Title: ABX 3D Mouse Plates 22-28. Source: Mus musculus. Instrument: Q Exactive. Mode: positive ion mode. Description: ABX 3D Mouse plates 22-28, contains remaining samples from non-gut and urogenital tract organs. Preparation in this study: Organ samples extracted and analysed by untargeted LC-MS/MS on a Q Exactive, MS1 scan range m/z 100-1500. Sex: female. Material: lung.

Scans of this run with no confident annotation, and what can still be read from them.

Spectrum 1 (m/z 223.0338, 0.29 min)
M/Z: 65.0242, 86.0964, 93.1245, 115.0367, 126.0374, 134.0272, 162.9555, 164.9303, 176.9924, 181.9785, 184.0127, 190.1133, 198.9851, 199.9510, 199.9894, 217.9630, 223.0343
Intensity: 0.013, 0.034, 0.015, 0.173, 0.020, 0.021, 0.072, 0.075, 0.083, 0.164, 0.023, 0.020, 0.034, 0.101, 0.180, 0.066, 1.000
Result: Losses from the precursor: C2H6O to 176.9924.

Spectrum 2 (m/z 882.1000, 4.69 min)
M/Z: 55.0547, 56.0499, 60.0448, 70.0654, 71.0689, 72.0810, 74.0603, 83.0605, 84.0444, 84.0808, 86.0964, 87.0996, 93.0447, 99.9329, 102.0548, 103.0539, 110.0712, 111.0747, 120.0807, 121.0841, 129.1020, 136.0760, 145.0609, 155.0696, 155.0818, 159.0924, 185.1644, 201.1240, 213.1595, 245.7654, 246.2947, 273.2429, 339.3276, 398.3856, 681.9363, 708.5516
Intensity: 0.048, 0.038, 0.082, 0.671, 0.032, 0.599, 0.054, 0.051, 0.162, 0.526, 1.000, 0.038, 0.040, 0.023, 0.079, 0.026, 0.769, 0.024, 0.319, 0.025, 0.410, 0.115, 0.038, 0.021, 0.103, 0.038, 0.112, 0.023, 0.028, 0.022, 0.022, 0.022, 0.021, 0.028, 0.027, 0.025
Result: By mass alone: 155.0818 C7H11N2O2+, 136.0760 C8H10NO+, 129.1020 C6H13N2O+, 120.0807 C8H10N+, 110.0712 C5H8N3+, 102.0548 C4H8NO2+, 86.0964 C5H12N+, 84.0808 C5H10N+, 84.0444 C4H6NO+, 83.0605 C4H7N2+, 74.0603 C3H8NO+, 72.0810 C4H10N+, 70.0654 C4H8N+, 60.0448 C2H6NO+. Often a marker: 120.0807 (phenylalanine immonium), 110.0712 (histidine immonium), 86.0964 (leucine or isoleucine immonium); isomers are possible.

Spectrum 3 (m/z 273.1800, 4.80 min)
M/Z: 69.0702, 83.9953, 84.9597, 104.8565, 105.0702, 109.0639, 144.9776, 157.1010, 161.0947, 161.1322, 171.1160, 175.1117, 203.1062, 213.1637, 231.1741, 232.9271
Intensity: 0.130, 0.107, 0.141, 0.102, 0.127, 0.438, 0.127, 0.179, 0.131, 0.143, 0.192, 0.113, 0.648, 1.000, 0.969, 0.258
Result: By mass alone: 69.0702 C5H9+.

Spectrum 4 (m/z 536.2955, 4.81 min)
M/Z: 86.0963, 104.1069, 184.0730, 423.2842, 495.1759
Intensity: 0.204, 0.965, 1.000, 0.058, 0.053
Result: By mass alone: 104.1069 C5H14NO+, 86.0963 C5H12N+. Often a marker: 104.1069 (choline); isomers are possible. Tentative formulas, best first: C27H42N3O8+ (92% of fragment height).

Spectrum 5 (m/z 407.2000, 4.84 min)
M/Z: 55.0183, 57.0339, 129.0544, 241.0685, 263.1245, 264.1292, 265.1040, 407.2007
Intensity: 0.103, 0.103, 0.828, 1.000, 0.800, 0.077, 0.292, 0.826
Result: By mass alone: 129.0544 C6H9O3+, 57.0339 C3H5O+, 55.0183 C3H3O+.

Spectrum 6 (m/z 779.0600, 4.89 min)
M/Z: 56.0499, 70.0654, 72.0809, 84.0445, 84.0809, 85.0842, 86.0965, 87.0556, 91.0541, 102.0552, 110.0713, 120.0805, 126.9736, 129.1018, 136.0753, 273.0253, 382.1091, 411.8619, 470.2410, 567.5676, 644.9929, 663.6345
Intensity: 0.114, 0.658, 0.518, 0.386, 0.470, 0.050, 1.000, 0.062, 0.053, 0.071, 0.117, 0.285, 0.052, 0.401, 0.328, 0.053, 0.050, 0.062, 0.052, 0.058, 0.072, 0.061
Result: By mass alone: 136.0753 C8H10NO+, 129.1018 C6H13N2O+, 120.0805 C8H10N+, 110.0713 C5H8N3+, 102.0552 C4H8NO2+, 91.0541 C7H7+, 87.0556 C3H7N2O+, 86.0965 C5H12N+, 84.0809 C5H10N+, 84.0445 C4H6NO+, 72.0809 C4H10N+, 70.0654 C4H8N+, 56.0499 C3H6N+. Often a marker: 136.0753 (tyrosine immonium), 120.0805 (phenylalanine immonium), 86.0965 (leucine or isoleucine immonium); isomers are possible.

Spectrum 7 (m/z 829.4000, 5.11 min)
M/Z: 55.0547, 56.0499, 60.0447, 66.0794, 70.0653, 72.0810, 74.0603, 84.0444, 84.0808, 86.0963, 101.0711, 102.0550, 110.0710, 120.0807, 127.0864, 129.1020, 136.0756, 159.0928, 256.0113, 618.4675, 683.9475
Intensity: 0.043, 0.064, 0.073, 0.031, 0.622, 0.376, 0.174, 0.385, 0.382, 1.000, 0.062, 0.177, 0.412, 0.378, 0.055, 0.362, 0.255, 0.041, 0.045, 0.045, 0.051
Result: By mass alone: 136.0756 C8H10NO+, 129.1020 C6H13N2O+, 127.0864 C6H11N2O+, 120.0807 C8H10N+, 110.0710 C5H8N3+, 102.0550 C4H8NO2+, 101.0711 C4H9N2O+, 86.0963 C5H12N+, 84.0808 C5H10N+, 84.0444 C4H6NO+, 74.0603 C3H8NO+, 72.0810 C4H10N+, 70.0653 C4H8N+, 60.0447 C2H6NO+, 56.0499 C3H6N+. Often a marker: 136.0756 (tyrosine immonium), 120.0807 (phenylalanine immonium), 110.0710 (histidine immonium); isomers are possible.

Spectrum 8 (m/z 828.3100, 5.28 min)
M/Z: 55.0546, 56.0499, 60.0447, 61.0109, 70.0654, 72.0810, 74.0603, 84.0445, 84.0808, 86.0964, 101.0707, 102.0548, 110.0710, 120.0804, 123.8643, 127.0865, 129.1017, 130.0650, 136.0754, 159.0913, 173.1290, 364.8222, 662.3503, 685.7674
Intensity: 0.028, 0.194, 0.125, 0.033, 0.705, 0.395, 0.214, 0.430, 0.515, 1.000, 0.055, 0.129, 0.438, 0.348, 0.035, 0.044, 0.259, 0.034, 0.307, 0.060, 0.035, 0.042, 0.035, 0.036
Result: By mass alone: 159.0913 C10H11N2+, 136.0754 C8H10NO+, 129.1017 C6H13N2O+, 120.0804 C8H10N+, 110.0710 C5H8N3+, 102.0548 C4H8NO2+, 101.0707 C4H9N2O+, 86.0964 C5H12N+, 84.0808 C5H10N+, 84.0445 C4H6NO+, 74.0603 C3H8NO+, 72.0810 C4H10N+, 70.0654 C4H8N+, 60.0447 C2H6NO+, 56.0499 C3H6N+. Often a marker: 136.0754 (tyrosine immonium), 120.0804 (phenylalanine immonium), 110.0710 (histidine immonium); isomers are possible.

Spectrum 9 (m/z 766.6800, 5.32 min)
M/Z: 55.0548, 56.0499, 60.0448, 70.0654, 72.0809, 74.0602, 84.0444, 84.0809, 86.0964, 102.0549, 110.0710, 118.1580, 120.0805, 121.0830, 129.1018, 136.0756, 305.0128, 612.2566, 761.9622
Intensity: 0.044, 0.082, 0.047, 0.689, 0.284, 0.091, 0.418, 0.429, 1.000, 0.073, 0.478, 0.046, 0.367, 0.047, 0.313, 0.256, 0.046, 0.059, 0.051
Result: By mass alone: 136.0756 C8H10NO+, 129.1018 C6H13N2O+, 120.0805 C8H10N+, 110.0710 C5H8N3+, 102.0549 C4H8NO2+, 86.0964 C5H12N+, 84.0809 C5H10N+, 84.0444 C4H6NO+, 74.0602 C3H8NO+, 72.0809 C4H10N+, 70.0654 C4H8N+, 56.0499 C3H6N+. Often a marker: 136.0756 (tyrosine immonium), 120.0805 (phenylalanine immonium), 110.0710 (histidine immonium); isomers are possible.

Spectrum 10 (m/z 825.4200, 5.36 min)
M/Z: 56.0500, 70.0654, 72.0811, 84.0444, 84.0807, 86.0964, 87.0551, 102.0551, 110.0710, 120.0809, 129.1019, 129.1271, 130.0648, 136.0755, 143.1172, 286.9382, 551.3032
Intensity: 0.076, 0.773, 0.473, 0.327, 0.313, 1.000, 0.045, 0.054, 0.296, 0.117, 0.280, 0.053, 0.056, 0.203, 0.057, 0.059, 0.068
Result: By mass alone: 136.0755 C8H10NO+, 130.0648 C9H8N+, 129.1271 C8H17O+, 129.1019 C6H13N2O+, 120.0809 C8H10N+, 110.0710 C5H8N3+, 102.0551 C4H8NO2+, 86.0964 C5H12N+, 84.0807 C5H10N+, 84.0444 C4H6NO+, 72.0811 C4H10N+, 70.0654 C4H8N+, 56.0500 C3H6N+. Often a marker: 136.0755 (tyrosine immonium), 110.0710 (histidine immonium), 86.0964 (leucine or isoleucine immonium); isomers are possible.

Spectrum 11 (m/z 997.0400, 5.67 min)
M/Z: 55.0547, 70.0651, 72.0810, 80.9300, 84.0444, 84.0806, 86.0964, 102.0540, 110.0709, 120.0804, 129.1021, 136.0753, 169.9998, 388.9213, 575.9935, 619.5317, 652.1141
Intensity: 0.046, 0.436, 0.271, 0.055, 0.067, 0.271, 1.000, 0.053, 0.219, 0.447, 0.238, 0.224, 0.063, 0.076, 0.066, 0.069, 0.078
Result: By mass alone: 136.0753 C8H10NO+, 129.1021 C6H13N2O+, 120.0804 C8H10N+, 110.0709 C5H8N3+, 86.0964 C5H12N+, 84.0806 C5H10N+, 84.0444 C4H6NO+, 72.0810 C4H10N+, 70.0651 C4H8N+. Often a marker: 136.0753 (tyrosine immonium), 120.0804 (phenylalanine immonium), 110.0709 (histidine immonium); isomers are possible.

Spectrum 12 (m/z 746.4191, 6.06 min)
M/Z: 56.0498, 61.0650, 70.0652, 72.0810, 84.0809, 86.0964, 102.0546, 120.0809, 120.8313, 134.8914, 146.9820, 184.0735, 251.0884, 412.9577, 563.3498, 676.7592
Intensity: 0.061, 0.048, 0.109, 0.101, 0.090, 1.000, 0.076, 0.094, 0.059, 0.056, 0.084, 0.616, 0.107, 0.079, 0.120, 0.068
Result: By mass alone: 120.0809 C8H10N+, 102.0546 C4H8NO2+, 86.0964 C5H12N+, 84.0809 C5H10N+, 72.0810 C4H10N+, 70.0652 C4H8N+, 56.0498 C3H6N+. Tentative formulas, best first: C35H66NNaO12P+ (82% of fragment height).

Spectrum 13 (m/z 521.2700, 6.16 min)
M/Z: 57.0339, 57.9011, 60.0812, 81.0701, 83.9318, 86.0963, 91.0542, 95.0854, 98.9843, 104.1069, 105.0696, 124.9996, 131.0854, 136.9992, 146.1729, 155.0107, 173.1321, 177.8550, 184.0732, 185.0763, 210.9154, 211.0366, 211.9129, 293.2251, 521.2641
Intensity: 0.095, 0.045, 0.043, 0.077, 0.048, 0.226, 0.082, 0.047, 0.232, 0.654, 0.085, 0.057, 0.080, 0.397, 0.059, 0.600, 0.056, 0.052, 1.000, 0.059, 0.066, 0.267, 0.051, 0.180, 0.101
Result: By mass alone: 173.1321 C13H17+, 131.0854 C10H11+, 105.0696 C8H9+, 104.1069 C5H14NO+, 91.0542 C7H7+, 86.0963 C5H12N+, 81.0701 C6H9+, 57.0339 C3H5O+. Often a marker: 104.1069 (choline); isomers are possible.

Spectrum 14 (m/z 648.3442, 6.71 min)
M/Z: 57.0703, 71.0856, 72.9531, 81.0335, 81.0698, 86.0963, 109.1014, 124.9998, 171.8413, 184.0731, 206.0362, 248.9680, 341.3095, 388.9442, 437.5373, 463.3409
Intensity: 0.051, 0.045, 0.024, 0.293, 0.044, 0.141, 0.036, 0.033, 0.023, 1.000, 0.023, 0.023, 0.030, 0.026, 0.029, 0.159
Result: By mass alone: 86.0963 C5H12N+, 81.0335 C5H5O+, 57.0703 C4H9+.

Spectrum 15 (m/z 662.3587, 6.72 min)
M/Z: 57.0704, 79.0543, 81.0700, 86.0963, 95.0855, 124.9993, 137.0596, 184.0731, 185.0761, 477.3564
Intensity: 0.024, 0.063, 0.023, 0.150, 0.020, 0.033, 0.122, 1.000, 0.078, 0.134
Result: By mass alone: 137.0596 C8H9O2+, 86.0963 C5H12N+, 79.0543 C6H7+.
